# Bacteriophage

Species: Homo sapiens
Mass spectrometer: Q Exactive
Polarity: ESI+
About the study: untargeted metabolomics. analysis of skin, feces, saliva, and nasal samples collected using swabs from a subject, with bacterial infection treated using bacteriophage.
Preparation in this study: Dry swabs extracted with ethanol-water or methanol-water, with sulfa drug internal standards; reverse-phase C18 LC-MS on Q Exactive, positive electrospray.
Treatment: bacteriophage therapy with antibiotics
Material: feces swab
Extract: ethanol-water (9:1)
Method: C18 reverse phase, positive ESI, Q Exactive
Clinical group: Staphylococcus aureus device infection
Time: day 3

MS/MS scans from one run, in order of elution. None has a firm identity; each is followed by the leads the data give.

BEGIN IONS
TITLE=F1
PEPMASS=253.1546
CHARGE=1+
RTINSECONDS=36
253.1551 999 C13H21N2O3+ (precursor)
128.1072 800 C7H14NO+
147.0224 415
107.0492 209 C7H7O+
86.0602 156 C4H8NO+
72.0812 135 C4H10N+
153.1001 74
114.0916 72 C6H12NO+
126.0550 72 C6H8NO2+
140.0344 69 C6H6NO3+
148.1120 65 C10H14N+
70.0653 59 C4H8N+
103.0390 55 C4H7O3+
84.0809 50 C5H10N+
101.0170 48
86.0965 44 C5H12N+
122.0963 42 C8H12N+
153.1870 38
137.0483 34
END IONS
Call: [M+H]+ of C13H20N2O3; best candidate, uncertain: N-(4-aminobutyl)-3-(3,4-dihydroxyphenyl)propanimidic acid, NCCCCNC(=O)CCc1ccc(O)c(O)c1. This scan alone may not settle the call. Confidence 0.61.
Possible structures for C13H20N2O3 [M+H]+ (probability): N-(4-aminobutyl)-3-(3,4-dihydroxyphenyl)propanimidic acid, NCCCCNC(=O)CCc1ccc(O)c(O)c1 0.61; not listed 0.39

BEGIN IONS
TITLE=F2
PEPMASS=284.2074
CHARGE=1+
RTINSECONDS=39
239.1492 999 C10H23O6+ (C2H7N lost)
89.0599 728 C4H9O2+
133.0860 609 C6H13O3+
266.1866 338
177.1121 107
142.0975 101
125.0709 100
124.0871 98
248.1760 73
81.0449 67
107.0605 60
151.0969 46 C6H15O4+
END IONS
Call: Best ion formula, uncertain: C12H30NO6+. Confidence 0.65.

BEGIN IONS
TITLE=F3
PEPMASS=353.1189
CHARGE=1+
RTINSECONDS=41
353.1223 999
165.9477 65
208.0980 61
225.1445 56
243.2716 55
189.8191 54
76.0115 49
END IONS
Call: Best ion formula, uncertain: C13H25N2O5S2+. This scan alone may not settle the call.

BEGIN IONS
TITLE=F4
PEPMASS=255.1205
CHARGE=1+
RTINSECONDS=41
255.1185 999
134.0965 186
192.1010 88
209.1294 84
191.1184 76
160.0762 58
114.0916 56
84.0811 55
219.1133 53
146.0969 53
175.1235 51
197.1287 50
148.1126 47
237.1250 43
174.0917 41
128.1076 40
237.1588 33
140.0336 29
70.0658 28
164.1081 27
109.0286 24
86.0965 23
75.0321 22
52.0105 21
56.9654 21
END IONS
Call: By mass alone: 148.1126 C10H14N+, 146.0969 C10H12N+, 134.0965 C9H12N+, 114.0916 C6H12NO+, 86.0965 C5H12N+, 84.0811 C5H10N+. Often a marker: 84.0811 (lysine or pipecolate immonium); isomers are possible. No confident formula. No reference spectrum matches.

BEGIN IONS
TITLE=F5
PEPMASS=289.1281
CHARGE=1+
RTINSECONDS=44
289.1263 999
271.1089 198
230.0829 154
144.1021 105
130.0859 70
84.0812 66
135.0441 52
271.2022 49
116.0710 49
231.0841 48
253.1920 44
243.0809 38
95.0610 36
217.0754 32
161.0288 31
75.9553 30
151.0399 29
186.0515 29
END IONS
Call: By mass alone: 144.1021 C7H14NO2+, 130.0859 C6H12NO2+, 116.0710 C5H10NO2+, 84.0812 C5H10N+. Often a marker: 84.0812 (lysine or pipecolate immonium); isomers are possible. No confident formula. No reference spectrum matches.

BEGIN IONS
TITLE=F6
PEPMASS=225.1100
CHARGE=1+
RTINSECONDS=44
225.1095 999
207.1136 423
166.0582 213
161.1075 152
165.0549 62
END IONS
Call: Best ion formula, uncertain: C10H18NaO4+. This spectrum alone may not be enough to confirm it.

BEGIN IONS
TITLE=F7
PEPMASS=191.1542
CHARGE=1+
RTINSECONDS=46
191.1545 999 C12H19N2+ (precursor)
149.0599 312
84.0810 309 C5H10N+
122.0969 136 C8H12N+ (C4H7N lost)
171.0860 83
163.0756 74
110.0964 59 C7H12N+ (C5H7N lost)
131.0858 46 C10H11+ (C2H8N2 lost)
148.1121 33 C10H14N+ (C2H5N lost)
94.0657 33 C6H8N+ (C6H11N lost)
121.0649 32
174.1283 29 C12H16N+ (NH3 lost)
95.0492 28
145.1015 28 C11H13+ (CH6N2 lost)
98.0961 25 C6H12N+ (C6H7N lost)
149.0957 25
146.0605 25
173.1324 23
135.0810 23
135.0443 23
101.0055 20
145.0648 20
117.0692 20 C9H9+ (C3H10N2 lost)
81.0702 20 C6H9+
133.1009 19 C10H13+ (C2H6N2 lost)
162.0812 18
133.0178 17
105.0696 17 C8H9+ (C4H10N2 lost)
55.0549 16 C4H7+
71.0492 16
END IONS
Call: Best ion formula, uncertain: C12H19N2+. Confidence 0.52.

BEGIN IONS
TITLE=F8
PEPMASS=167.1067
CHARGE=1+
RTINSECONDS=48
167.1067 999 C10H15O2+ (precursor)
109.0650 922 C7H9O+ (C3H6O lost)
149.0600 834
107.0857 707 C8H11+ (C2H4O2 lost)
125.0962 591 C8H13O+ (C2H2O lost)
121.0650 569 C8H9O+ (C2H6O lost)
107.0492 556 C7H7O+ (C3H8O lost)
135.0443 466
149.0965 458 C10H13O+ (H2O lost)
125.0598 426 C7H9O2+ (C3H6 lost)
79.0545 365 C6H7+ (C4H8O2 lost)
121.1011 307 C9H13+ (CH2O2 lost)
81.0703 289 C6H9+ (C4H6O2 lost)
139.0759 280 C8H11O2+ (C2H4 lost)
93.0700 266 C7H9+ (C3H6O2 lost)
97.0648 231 C6H9O+ (C4H6O lost)
131.0854 205 C10H11+ (2 H2O lost)
123.0807 192 C8H11O+ (C2H4O lost)
84.9599 179
97.1012 161 C7H13+ (C3H2O2 lost)
91.0543 160 C7H7+ (C3H8O2 lost)
111.0803 155 C7H11O+ (C3H4O lost)
149.0238 150
95.0491 140 C6H7O+ (C4H8O lost)
95.0855 116 C7H11+ (C3H4O2 lost)
97.0282 106 C5H5O2+ (C5H10 lost)
85.0649 101 C5H9O+ (C5H6O lost)
111.0439 95 C6H7O2+ (C4H8 lost)
83.0492 86 C5H7O+ (C5H8O lost)
105.0698 85 C8H9+ (C2H6O2 lost)
67.0546 82 C5H7+
71.0494 81 C4H7O+ (C6H8O lost)
81.0336 70 C5H5O+ (C5H10O lost)
150.0914 68
55.0184 68 C3H3O+
69.0701 63 C5H9+ (C5H6O2 lost)
END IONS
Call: Likely formula C10H14O2 ([M+H]+, ion C10H15O2+). Confidence 0.84.

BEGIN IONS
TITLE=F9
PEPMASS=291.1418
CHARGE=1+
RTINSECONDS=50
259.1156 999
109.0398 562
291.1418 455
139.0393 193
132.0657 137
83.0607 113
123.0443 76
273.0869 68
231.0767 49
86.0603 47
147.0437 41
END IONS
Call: Losses from the precursor: CH4O to 259.1156. By mass alone: 132.0657 C5H10NO3+, 123.0443 C7H7O2+, 109.0398 C5H5N2O+, 83.0607 C4H7N2+. Candidate ion formulas, none certain: C9H19N6O5+, score 0.09. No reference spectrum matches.

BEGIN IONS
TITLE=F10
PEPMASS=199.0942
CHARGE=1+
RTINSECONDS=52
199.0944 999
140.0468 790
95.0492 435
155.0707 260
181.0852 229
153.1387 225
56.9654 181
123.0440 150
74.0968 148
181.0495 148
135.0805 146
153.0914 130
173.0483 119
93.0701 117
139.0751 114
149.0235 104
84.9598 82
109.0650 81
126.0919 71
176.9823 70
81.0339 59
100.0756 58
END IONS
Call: Composition C8H16NaO4+; not identified further. Another ion of the same compound would help confirm this.

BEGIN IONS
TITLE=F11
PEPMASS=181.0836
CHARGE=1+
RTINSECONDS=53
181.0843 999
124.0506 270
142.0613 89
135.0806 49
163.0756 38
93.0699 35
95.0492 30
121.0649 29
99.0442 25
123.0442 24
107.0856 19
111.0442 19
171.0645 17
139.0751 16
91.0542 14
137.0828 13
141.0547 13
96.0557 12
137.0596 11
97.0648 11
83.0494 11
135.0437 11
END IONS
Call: Best ion formula, uncertain: C8H14NaO3+. Possibly formed in the source.

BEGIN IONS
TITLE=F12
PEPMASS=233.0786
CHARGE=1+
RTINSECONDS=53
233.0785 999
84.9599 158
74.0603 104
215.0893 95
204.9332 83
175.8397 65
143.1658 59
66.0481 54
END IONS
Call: Likely inorganic or metal-containing ion. This scan alone may not settle the call. Confidence 0.78.

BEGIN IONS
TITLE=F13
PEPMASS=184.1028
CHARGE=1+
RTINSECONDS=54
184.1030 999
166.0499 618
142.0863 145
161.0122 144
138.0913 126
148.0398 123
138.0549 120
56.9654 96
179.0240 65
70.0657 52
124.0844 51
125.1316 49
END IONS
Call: No confident formula. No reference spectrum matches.

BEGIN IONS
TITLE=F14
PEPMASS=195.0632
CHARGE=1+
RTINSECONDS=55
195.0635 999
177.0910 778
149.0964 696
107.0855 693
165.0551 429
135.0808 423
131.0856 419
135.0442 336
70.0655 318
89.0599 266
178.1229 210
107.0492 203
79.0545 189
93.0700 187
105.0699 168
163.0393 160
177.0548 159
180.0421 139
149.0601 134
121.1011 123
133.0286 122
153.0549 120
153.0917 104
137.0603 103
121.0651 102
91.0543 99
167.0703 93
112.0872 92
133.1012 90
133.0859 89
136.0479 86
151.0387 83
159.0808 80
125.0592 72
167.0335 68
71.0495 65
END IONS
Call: By mass alone: 153.0549 C8H9O3+, 151.0387 C8H7O3+, 112.0872 C5H10N3+, 105.0699 C8H9+, 93.0700 C7H9+, 89.0599 C4H9O2+, 79.0545 C6H7+, 71.0495 C4H7O+. Often a marker: 89.0599 (polyethylene glycol unit); isomers are possible. No confident formula. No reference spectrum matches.

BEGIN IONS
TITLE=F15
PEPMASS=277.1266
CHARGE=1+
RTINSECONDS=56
259.1158 999 C10H20NaO6+ (H2O lost)
277.1270 866 C10H22NaO7+ (precursor)
END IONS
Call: Best ion formula, uncertain: C10H22NaO7+. This scan alone may not settle the call. Confidence 0.70.

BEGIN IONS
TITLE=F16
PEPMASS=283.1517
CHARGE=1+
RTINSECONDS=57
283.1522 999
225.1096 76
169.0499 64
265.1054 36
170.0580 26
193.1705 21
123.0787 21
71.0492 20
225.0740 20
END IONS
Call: Best ion formula, uncertain: C13H24NaO5+.
